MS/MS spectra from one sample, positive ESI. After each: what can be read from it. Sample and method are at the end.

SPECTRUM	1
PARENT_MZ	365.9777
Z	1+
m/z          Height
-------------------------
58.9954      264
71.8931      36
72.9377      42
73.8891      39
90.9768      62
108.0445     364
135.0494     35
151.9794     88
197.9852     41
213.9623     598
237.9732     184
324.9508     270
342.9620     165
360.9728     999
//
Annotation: Likely inorganic or metal-containing ion. Elutes at 151 s.

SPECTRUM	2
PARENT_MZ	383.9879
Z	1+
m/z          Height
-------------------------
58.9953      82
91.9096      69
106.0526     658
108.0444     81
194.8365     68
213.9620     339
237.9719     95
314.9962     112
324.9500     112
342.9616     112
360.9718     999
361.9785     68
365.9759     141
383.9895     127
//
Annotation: Likely inorganic or metal-containing ion. Elutes at 152 s.

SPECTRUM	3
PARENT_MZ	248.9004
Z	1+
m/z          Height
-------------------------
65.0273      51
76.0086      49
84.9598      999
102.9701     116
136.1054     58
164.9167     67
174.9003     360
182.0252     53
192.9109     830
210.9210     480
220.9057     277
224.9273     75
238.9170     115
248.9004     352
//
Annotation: Likely inorganic or metal-containing ion. Elutes at 155 s.

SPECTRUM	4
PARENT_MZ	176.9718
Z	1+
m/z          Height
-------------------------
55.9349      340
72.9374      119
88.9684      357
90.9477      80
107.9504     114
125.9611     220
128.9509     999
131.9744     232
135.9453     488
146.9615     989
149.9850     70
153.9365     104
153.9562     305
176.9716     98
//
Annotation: Likely inorganic or metal-containing ion. Elutes at 156 s.

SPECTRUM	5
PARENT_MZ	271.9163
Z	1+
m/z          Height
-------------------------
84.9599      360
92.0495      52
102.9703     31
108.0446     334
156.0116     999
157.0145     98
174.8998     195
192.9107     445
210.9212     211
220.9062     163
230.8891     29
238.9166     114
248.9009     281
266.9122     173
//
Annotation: Likely inorganic or metal-containing ion. Elutes at 165 s.

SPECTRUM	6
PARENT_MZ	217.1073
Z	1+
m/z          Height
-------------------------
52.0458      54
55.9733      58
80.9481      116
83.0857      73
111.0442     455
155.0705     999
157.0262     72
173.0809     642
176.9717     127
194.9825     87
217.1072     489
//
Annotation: Likely formula C10H16O5 ([M+H]+, ion C10H17O5+). A better scan would help confirm this. Elutes at 169 s.
Chance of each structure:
Lactone G (AA-DEG), O=C1CCCCC(=O)OCCOCCO1 as [M+H]+ (0.30)
bis(2-hydroxyethyl) hexanedioate, O=C(CCCCC(=O)OCCO)OCCO as [M+H-H2O]+ (0.12)
not listed (0.58)
Fragment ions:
217.1072 precursor
173.0809 C8H13O4+
155.0705 C8H11O3+
111.0442 C6H7O2+
83.0857 C6H11+

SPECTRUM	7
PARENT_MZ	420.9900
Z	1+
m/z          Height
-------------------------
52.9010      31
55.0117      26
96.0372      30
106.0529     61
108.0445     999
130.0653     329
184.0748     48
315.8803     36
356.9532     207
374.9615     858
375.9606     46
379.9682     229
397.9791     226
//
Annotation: Likely inorganic or metal-containing ion. A better scan would help confirm this. Elutes at 172 s.

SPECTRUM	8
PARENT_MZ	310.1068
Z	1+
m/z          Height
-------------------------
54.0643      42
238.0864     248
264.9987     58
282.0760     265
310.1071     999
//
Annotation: Likely formula C18H15NO4 ([M+H]+, ion C18H16NO4+). Elutes at 180 s.
Chance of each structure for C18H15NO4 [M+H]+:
ethyl 4-(1,3-dioxo-4H-isoquinolin-2-yl)benzoate, CCOC(=O)c1ccc(N2C(=O)Cc3ccccc3C2=O)cc1 (0.37)
ethyl 2-(4-hydroxyphenyl)-4-oxoquinoline-1-carboxylate, CCOC(=O)n1c(-c2ccc(O)cc2)cc(=O)c2ccccc21 (0.13)
not listed (0.50)
Fragment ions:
310.1071 precursor
282.0760 C16H12NO4+
238.0864 C15H12NO2+

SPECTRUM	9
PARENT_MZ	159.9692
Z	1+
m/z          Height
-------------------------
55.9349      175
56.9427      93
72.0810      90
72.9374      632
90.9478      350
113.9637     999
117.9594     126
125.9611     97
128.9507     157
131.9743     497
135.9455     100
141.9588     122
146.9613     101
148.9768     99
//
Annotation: Likely inorganic or metal-containing ion. Elutes at 194 s.

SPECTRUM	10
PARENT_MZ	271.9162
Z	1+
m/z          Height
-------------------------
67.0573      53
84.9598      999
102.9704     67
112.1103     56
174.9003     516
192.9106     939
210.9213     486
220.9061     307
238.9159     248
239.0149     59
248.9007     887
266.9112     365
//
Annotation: Likely inorganic or metal-containing ion. Elutes at 195 s.

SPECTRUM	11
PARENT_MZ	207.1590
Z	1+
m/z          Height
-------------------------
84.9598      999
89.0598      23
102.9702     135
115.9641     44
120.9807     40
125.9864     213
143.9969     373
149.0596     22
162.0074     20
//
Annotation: Ion formula probably C10H23O4+. The call may need more than this one scan. Some main peaks are unassigned, so the spectrum may be mixed. Elutes at 198 s.

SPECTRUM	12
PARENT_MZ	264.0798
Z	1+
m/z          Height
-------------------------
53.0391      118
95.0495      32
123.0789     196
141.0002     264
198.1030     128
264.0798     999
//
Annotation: Likely N-(4,6-dimethylpyrimidin-2-yl)benzenesulfonamide, Cc1cc(C)nc(NS(=O)(=O)c2ccccc2)n1 (C12H13N3O2S, [M+H]+). Elutes at 201 s.
Chance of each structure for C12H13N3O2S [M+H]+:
N-(4,6-dimethylpyrimidin-2-yl)benzenesulfonamide, Cc1cc(C)nc(NS(=O)(=O)c2ccccc2)n1 (0.75)
not listed (0.25)
Fragment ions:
264.0798 precursor
198.1030 C12H12N3+
141.0002 C6H5O2S+ from *S(=O)(=O)c1ccccc1
95.0495 C6H7O+
53.0391 C4H5+

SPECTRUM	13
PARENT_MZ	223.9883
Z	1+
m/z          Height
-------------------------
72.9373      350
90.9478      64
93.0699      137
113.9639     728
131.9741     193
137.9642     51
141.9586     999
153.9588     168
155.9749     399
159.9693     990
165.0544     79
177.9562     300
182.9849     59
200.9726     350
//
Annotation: Likely inorganic or metal-containing ion. Elutes at 217 s.

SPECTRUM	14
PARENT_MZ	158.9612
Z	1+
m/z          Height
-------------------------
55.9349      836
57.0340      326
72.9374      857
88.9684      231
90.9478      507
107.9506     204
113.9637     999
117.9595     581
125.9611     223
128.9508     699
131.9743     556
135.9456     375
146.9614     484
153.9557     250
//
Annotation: Likely inorganic or metal-containing ion. Elutes at 218 s.

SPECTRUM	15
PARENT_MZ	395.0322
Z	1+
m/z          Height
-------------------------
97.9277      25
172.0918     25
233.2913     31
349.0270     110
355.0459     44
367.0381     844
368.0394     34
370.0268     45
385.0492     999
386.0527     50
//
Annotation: Precursor loses CO to 367.0381, CH2O2 to 349.0270. Elutes at 220 s.

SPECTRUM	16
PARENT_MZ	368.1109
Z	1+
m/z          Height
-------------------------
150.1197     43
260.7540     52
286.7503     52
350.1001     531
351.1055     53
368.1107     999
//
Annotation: Likely formula C18H19NO6 ([M+Na]+, ion C18H19NNaO6+). Another ion of the same compound would help confirm this. Elutes at 222 s.
Fragment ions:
368.1107 precursor
350.1001 C18H17NNaO5+

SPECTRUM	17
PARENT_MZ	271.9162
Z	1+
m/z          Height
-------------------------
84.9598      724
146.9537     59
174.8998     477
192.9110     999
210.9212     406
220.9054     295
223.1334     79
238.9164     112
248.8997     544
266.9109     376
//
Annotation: Likely inorganic or metal-containing ion. Elutes at 225 s.

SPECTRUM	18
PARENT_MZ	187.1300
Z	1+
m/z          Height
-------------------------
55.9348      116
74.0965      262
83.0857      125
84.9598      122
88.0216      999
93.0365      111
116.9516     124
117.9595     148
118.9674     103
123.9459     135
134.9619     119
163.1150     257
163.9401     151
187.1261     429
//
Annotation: Unassigned. Elutes at 239 s.

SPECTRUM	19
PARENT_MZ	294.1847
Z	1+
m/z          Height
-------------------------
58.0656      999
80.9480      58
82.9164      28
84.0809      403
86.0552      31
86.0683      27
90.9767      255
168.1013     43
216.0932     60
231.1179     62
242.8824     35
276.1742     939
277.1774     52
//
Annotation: Tentatively E-10-Hydroxyamitriptyline, CN(C)CCC=C1c2ccccc2CC(O)c2ccccc21 (C20H23NO, [M+H]+). Elutes at 239 s.
Chance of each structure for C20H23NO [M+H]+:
E-10-Hydroxyamitriptyline, CN(C)CCC=C1c2ccccc2CC(O)c2ccccc21 (0.69)
CN(C)CCCC1(O)c2ccccc2C=Cc2ccccc21 (0.07)
not listed (0.24)
Fragment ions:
276.1742 C20H22N+
231.1179 C18H15+
84.0809 C5H10N+
58.0656 C3H8N+

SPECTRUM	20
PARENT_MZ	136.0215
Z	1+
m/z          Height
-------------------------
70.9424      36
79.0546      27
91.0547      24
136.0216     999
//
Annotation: Ion formula probably C7H6NS+. Elutes at 253 s.

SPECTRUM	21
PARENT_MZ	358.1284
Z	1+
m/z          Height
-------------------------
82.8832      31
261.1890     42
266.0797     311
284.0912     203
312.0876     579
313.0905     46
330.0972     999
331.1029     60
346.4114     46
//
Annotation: Likely formula C19H19NO6 ([M+H]+, ion C19H20NO6+). Elutes at 256 s.
Chance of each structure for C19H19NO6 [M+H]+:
CCOC(=O)c1cn2c(cc1=O)-c1cc3c(cc1CC2)OCC(O)CO3 (0.10)
not listed (0.90)
Fragment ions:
330.0972 C17H16NO6+
312.0876 C17H14NO5+
284.0912 C16H14NO4+
266.0797 C16H12NO3+

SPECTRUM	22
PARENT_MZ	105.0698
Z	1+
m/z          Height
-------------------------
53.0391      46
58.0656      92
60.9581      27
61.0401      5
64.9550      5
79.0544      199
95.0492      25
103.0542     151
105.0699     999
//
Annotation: Composition C8H9+; not identified further. Elutes at 258 s.

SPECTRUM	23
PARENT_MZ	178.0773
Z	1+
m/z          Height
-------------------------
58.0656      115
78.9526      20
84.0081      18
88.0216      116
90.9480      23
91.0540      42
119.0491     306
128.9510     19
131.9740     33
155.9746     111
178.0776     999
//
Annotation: Not annotated. Elutes at 262 s.

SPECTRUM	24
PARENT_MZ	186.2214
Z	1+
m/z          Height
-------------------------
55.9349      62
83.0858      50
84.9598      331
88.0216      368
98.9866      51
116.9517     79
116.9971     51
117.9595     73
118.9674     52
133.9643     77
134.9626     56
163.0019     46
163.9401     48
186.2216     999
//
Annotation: Ion formula probably C12H28N+. Elutes at 270 s.

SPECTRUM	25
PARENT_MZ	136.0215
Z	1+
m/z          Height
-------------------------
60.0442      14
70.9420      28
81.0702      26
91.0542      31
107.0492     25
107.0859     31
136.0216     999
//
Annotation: Ion formula probably C7H6NS+. Elutes at 284 s.

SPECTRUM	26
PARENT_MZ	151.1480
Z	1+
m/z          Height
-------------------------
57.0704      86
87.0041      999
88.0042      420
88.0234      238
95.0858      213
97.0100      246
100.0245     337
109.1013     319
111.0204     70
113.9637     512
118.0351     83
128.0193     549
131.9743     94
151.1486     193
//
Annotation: Ion formula probably C11H19+. Some main peaks are unassigned, so the spectrum may be mixed. Elutes at 288 s.

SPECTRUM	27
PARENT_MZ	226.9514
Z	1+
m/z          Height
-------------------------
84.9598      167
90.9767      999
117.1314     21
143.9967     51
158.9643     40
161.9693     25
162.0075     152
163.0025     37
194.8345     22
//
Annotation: Likely inorganic or metal-containing ion. Elutes at 290 s.

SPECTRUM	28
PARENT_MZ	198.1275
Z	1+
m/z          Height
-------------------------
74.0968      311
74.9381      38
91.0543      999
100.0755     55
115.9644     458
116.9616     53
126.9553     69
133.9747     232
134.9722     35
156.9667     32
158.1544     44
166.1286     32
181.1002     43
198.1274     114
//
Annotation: Composition C14H16N+; not identified further. Elutes at 294 s.

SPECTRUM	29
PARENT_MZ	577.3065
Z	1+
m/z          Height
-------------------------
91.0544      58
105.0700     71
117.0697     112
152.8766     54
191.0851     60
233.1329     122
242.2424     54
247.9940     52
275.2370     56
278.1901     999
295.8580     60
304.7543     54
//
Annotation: Unassigned. Elutes at 295 s.

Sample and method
Instrument: Q Exactive
Preparation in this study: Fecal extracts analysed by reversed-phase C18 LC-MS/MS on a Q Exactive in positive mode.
Run details: run type: standard
Dataset: ONR Primary - Rat - fecal
